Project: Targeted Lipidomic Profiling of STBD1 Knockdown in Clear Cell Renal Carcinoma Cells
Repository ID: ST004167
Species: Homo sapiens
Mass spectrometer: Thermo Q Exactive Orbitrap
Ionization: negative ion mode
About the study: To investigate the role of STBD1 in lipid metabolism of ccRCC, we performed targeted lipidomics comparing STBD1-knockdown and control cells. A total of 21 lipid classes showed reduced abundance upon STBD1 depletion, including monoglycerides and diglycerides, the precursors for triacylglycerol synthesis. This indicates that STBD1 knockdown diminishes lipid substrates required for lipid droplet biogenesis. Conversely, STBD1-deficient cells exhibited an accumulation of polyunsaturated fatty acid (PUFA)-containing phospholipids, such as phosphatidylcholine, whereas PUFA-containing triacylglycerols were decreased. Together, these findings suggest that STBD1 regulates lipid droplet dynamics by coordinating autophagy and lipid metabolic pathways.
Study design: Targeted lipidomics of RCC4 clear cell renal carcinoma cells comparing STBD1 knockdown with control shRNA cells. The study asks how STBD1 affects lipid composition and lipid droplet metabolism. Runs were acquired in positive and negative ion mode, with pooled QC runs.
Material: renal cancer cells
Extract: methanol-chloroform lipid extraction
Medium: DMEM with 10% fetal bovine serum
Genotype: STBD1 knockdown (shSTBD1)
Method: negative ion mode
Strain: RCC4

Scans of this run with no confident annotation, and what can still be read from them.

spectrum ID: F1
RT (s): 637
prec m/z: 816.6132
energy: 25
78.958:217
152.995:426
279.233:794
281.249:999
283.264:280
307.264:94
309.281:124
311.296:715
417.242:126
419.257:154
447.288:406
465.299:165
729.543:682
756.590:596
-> Ion C45H87NO9P-, likely [M+HCOO]- of C44H86NO7P; structure open. Class: Glycerophospholipids. A better scan would help confirm this. Confidence 0.88. The spectrum may be mixed.
Annotated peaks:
- 756.590 = C43H83NO7P- (loss of C2H4O2)
- 729.543 = C41H78O8P- (loss of C4H9NO)
- 465.299 = C23H46O7P-
- 447.288 = C23H44O6P-
- 419.257 = C21H40O6P-
- 417.242 = C21H38O6P-
- 311.296 = C20H39O2-
- 309.281 = C20H37O2-
- 307.264 = C20H35O2-
- 283.264 = C18H35O2-
- 281.249 = C18H33O2-
- 279.233 = C18H31O2-
- 152.995 = C3H6O5P-

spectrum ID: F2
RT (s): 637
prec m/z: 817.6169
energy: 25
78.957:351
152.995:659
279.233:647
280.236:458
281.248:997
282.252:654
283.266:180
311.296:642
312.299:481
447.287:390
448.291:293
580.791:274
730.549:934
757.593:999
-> Best ion formula, uncertain: C45H87NO9P-. The selected precursor is its M+1 isotope peak. The spectrum may be mixed.

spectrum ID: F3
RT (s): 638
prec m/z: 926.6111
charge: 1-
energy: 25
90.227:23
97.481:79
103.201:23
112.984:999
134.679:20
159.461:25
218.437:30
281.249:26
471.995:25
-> The ion is C48H90NNaO12P-. Another ion of the same compound would help confirm this.

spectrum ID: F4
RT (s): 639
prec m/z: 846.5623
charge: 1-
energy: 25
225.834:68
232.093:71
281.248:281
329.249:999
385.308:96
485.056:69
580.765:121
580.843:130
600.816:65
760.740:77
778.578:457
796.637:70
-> Tentatively the lipid PE O-40:5 (C45H82NO7P, [M-H+HCOONa]-). Another ion of the same compound would help confirm this. Confidence 0.50.
Annotated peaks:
- 385.308 = C24H42NaO2-
- 329.249 = C22H33O2-
- 281.248 = C18H33O2-

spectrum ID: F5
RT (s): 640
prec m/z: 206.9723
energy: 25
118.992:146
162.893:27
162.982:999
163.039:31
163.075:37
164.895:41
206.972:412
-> Reads as inorganic or metal-containing ion. A better scan would help confirm this. Confidence 0.78.

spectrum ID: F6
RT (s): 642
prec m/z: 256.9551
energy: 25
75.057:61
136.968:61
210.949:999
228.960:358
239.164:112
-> Reads as inorganic or metal-containing ion. Confidence 0.80.

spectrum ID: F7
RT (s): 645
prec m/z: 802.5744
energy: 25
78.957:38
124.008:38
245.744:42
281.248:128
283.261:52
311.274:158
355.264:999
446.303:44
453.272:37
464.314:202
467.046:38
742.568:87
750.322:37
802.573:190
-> Tentatively the lipid PE O-42:7 (C47H82NO7P, [M-H]-). Confidence 0.53.
Annotated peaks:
- 802.573 = C47H81NO7P- (precursor)
- 464.314 = C23H47NO6P-
- 446.303 = C23H45NO5P-
- 355.264 = C24H35O2-
- 311.274 = C23H35-
- 281.248 = C18H33O2-

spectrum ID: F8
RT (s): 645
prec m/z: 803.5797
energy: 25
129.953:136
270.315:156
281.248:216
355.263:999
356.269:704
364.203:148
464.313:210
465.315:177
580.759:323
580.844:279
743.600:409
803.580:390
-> The ion is C47H81NO7P-. The selected precursor is its M+1 isotope peak.

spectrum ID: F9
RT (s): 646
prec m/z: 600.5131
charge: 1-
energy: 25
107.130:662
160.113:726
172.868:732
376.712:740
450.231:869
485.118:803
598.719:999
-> Best ion formula, uncertain: C36H71ClNO3-. Another ion of the same compound would help confirm this. Much of the strong signal is not assigned to this ion.

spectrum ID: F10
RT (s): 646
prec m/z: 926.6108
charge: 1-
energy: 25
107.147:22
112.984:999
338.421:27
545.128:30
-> Best ion formula, uncertain: C48H90NNaO12P-. Another ion of the same compound would help confirm this.

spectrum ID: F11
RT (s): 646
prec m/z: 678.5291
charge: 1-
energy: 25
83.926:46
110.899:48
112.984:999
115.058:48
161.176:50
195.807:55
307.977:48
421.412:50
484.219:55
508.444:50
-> The ion is C38H73NNaO7-. Another ion of the same compound would help confirm this.

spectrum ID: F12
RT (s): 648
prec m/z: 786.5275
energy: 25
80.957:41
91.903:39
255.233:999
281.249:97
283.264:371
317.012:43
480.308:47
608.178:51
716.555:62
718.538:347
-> Likely the lipid PE 34:0 (C39H78NO8P, [M-H+HCOONa]-). Another ion of the same compound would help confirm this. Confidence 0.81.
Annotated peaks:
- 480.308 = C21H48NNaO7P-
- 283.264 = C18H35O2-
- 281.249 = C18H33O2-
- 255.233 = C16H31O2-

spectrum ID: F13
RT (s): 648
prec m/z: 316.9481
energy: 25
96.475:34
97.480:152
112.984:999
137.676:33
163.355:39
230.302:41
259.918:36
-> Reads as inorganic or metal-containing ion. A better scan would help confirm this. Confidence 0.78.

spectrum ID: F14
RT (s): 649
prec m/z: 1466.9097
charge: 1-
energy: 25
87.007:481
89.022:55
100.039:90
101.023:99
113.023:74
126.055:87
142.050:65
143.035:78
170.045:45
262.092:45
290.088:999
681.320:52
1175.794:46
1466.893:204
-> Tentatively GM2 d20:1/22:0, CCCCCCCCCCCCCCCC=CC(O)C(COC1OC(CO)C(OC2OC(CO)C(OC3OC(CO)C(O)C(O)C3NC(C)=O)C(OC3(C(=O)O)CC(O)C(NC(C)=O)C(C(O)C(O)CO)O3)C2O)C(O)C1O)NC(=O)CCCCCCCCCCCCCCCCCCCCC or a related isomer (C73H133N3O26, [M-H]-). Class: Sphingolipids. Confidence 0.52.
Structure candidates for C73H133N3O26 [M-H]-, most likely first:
- 0.30 GM2 d18:1/24:0, CCCCCCCCCCCCCC=CC(O)C(COC1OC(CO)C(OC2OC(CO)C(OC3OC(CO)C(O)C(O)C3NC(C)=O)C(OC3(C(=O)O)CC(O)C(NC(C)=O)C(C(O)C(O)CO)O3)C2O)C(O)C1O)NC(=O)CCCCCCCCCCCCCCCCCCCCCCC
- 0.14 GM2 d20:1/22:0, CCCCCCCCCCCCCCCC=CC(O)C(COC1OC(CO)C(OC2OC(CO)C(OC3OC(CO)C(O)C(O)C3NC(C)=O)C(OC3(C(=O)O)CC(O)C(NC(C)=O)C(C(O)C(O)CO)O3)C2O)C(O)C1O)NC(=O)CCCCCCCCCCCCCCCCCCCCC
- 0.56 something else
Annotated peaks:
- 1466.893 = C73H132N3O26- (precursor)
- 290.088 = C11H16NO8-
- 170.045 = C7H8NO4-
- 143.035 = C6H7O4-
- 142.050 = C6H8NO3-

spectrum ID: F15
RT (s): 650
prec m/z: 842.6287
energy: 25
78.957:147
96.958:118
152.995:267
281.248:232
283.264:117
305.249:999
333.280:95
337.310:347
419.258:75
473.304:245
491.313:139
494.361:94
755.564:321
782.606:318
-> Tentatively the lipid PC O-38:3 (C46H88NO7P, [M+HCOO]-). Confidence 0.54. The spectrum may be mixed.
Annotated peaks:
- 782.606 = C45H85NO7P- (loss of C2H4O2)
- 755.564 = C46H78NO5P-•
- 494.361 = C25H53NO6P-
- 491.313 = C25H48O7P-
- 473.304 = C25H46O6P-
- 419.258 = C28H35O3-
- 337.310 = C22H41O2-
- 333.280 = C22H37O2-
- 305.249 = C20H33O2-
- 283.264 = C18H35O2-
- 281.248 = C18H33O2-

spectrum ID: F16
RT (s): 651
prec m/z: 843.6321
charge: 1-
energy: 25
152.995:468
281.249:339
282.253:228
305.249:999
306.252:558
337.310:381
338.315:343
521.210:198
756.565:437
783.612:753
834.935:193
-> Tentatively the lipid PC O-38:3 (C46H88NO7P, [M+HCOO]-). The selected precursor is its M+1 isotope peak. Confidence 0.56.

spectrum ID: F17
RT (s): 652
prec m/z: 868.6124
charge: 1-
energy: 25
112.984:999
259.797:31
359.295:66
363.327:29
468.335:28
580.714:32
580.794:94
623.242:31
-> The ion is C46H87NNaO12-. Another ion of the same compound would help confirm this.

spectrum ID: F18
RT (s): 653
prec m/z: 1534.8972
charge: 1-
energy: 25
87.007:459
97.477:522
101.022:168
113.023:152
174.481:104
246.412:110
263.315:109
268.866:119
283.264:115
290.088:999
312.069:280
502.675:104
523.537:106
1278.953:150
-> Tentatively GM2 d20:1/22:0, CCCCCCCCCCCCCCCC=CC(O)C(COC1OC(CO)C(OC2OC(CO)C(OC3OC(CO)C(O)C(O)C3NC(C)=O)C(OC3(C(=O)O)CC(O)C(NC(C)=O)C(C(O)C(O)CO)O3)C2O)C(O)C1O)NC(=O)CCCCCCCCCCCCCCCCCCCCC or a related isomer (C73H133N3O26, [M-H+HCOONa]-). Class: Sphingolipids. Another ion of the same compound would help confirm this. Confidence 0.51.
Annotated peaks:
- 290.088 = C11H16NO8-
- 283.264 = C18H35O2-
- 101.022 = C2H6NaO3-
- 87.007 = CH4NaO3-

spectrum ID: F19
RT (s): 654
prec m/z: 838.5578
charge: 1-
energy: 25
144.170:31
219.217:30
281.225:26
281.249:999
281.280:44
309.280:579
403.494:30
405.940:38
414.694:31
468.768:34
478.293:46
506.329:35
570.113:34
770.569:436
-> Likely the lipid PE 38:2 (C43H82NO8P, [M-H+HCOONa]-). Another ion of the same compound would help confirm this. Confidence 0.84.
Annotated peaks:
- 478.293 = C23H45NO7P-
- 309.280 = C20H37O2-
- 281.249 = C18H33O2-

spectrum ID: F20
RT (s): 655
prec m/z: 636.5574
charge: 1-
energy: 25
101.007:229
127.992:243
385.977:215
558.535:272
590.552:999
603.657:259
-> Best ion formula, uncertain: C39H74NO5-.

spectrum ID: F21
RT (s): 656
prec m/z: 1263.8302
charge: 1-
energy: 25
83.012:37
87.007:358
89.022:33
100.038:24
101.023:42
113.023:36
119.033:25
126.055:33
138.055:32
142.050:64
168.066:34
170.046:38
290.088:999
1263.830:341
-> Ion C65H119N2O21-, likely [M-H]- of C65H120N2O21; structure open. Class: Sphingolipids. Confidence 0.93.
Structure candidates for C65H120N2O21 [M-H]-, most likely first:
- 0.28 GM3 d18:1/24:0, CCCCCCCCCCCCCC=CC(O)C(COC1OC(CO)C(OC2OC(CO)C(O)C(OC3(C(=O)O)CC(O)C(NC(C)=O)C(C(O)C(O)CO)O3)C2O)C(O)C1O)NC(=O)CCCCCCCCCCCCCCCCCCCCCCC
- 0.10 GM3 d20:1/22:0, CCCCCCCCCCCCCCCC=CC(O)C(COC1OC(CO)C(OC2OC(CO)C(O)C(OC3(C(=O)O)CC(O)C(NC(C)=O)C(C(O)C(O)CO)O3)C2O)C(O)C1O)NC(=O)CCCCCCCCCCCCCCCCCCCCC
- 0.62 something else
Annotated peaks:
- 1263.830 = C65H119N2O21- (precursor)
- 290.088 = C11H16NO8-
- 142.050 = C6H8NO3-

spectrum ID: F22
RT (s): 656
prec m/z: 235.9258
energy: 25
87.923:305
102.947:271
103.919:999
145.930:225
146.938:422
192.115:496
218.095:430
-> Reads as inorganic or metal-containing ion. Confidence 0.80.

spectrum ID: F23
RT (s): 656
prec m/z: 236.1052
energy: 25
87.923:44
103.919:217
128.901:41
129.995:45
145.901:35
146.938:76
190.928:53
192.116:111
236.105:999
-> Reads as inorganic or metal-containing ion. Confidence 0.80. The spectrum may be mixed.

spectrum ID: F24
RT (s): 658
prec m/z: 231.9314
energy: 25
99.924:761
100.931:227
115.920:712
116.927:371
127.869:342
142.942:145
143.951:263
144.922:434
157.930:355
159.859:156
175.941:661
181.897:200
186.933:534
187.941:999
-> Reads as inorganic or metal-containing ion. Confidence 0.80.

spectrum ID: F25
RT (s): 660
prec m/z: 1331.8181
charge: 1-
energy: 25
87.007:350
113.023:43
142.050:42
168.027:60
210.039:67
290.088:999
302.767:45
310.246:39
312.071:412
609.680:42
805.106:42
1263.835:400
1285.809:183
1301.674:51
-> Tentatively GM3 d20:0/22:1, CCCCCCCCC=CCCCCCCCCCCCC(=O)NC(COC1OC(CO)C(OC2OC(CO)C(O)C(OC3(C(=O)O)CC(O)C(NC(C)=O)C(C(O)C(O)CO)O3)C2O)C(O)C1O)C(O)CCCCCCCCCCCCCCCCC or a related isomer (C65H120N2O21, [M-H+HCOONa]-). Class: Sphingolipids. Another ion of the same compound would help confirm this. Confidence 0.52.
Annotated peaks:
- 1285.809 = C65H118N2NaO21- (loss of CH2O2)
- 312.071 = C11H15NNaO8-
- 290.088 = C11H16NO8-
- 210.039 = C7H9NNaO5-
- 168.027 = C5H7NNaO4-
- 87.007 = CH4NaO3-

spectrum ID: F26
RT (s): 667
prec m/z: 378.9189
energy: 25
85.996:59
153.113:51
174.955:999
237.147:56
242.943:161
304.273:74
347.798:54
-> Reads as inorganic or metal-containing ion. Confidence 0.65.

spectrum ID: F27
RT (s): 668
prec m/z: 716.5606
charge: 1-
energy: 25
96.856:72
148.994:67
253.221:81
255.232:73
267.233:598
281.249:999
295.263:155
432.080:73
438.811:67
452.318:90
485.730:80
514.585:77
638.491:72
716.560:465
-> Ion C40H79NO7P-, likely [M-H]- of C40H80NO7P; structure open. Class: Glycerophospholipids. A better scan would help confirm this. Confidence 0.92.
Annotated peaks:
- 716.560 = C40H79NO7P- (precursor)
- 638.491 = C37H69NO5P- (loss of C3H10O2)
- 281.249 = C18H33O2-
- 267.233 = C17H31O2-

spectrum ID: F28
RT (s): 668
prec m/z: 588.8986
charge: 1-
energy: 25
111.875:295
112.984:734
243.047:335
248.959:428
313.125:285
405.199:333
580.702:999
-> Reads as inorganic or metal-containing ion. Confidence 0.65.

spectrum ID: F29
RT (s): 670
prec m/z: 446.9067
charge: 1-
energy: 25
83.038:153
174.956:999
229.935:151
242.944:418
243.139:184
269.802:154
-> Reads as inorganic or metal-containing ion. Confidence 0.65.
